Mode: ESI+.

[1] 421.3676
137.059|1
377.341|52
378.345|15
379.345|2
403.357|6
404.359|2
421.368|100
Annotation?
Ion formula probably C27H49O3+. Observed at 10.0 min.
Peak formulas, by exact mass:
  m/z 421.368 C27H49O3+ precursor
  m/z 403.357 C27H47O2+ loss of H2O
  m/z 377.341 C25H45O2+ loss of C2H4O

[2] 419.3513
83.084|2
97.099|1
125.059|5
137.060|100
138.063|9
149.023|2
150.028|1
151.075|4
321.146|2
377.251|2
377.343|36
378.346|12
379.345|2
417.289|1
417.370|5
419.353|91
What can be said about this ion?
Ion formula probably C27H47O3+. Observed at 10.2 min.
Ranked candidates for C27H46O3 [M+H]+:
  Cc1cc(O)cc2c1OC(C)(CCCC(C)CCCC(C)CCCC(C)CO)CC2 (0.10)
  CCC(CC)c1ccc(OC(CC(C)C)OC2CCC(CC)C(CC)C2)c(OC)c1 (0.07)
  1-(3,4-dihydroxyphenyl)henicosan-4-one, CCCCCCCCCCCCCCCCCC(=O)CCCc1ccc(O)c(O)c1 (0.03)
  not listed (0.80)
Peak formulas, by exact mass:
  m/z 419.353 C27H47O3+ precursor
  m/z 137.060 C8H9O2+
  m/z 125.059 C7H9O2+

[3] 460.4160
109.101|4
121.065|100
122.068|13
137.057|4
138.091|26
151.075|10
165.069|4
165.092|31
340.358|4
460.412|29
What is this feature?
[M+H]+ of C30H53NO2; probably N-Docosanoyltyramine, CCCCCCCCCCCCCCCCCCCCCC(=O)NCCc1ccc(O)cc1 or a near isomer. Class: Phenols. Observed at 10.2 min.
Ranked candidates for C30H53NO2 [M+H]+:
  N-Docosanoyltyramine, CCCCCCCCCCCCCCCCCCCCCC(=O)NCCc1ccc(O)cc1 (0.48)
  not listed (0.52)
Peak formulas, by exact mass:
  m/z 460.412 C30H54NO2+ precursor
  m/z 340.358 C22H46NO+ loss of C8H8O
  m/z 165.092 C10H13O2+
  m/z 151.075 C9H11O2+
  m/z 138.091 C8H12NO+
  m/z 121.065 C8H9O+
  m/z 109.101 C8H13+

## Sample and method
Source given for the study: food metagenome
MS platform: maXis
Study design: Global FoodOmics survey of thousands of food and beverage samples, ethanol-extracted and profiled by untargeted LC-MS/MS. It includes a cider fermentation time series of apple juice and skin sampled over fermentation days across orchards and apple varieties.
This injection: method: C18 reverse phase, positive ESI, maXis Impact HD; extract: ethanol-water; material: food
Project: GFOP - Food - Plate1-26;28
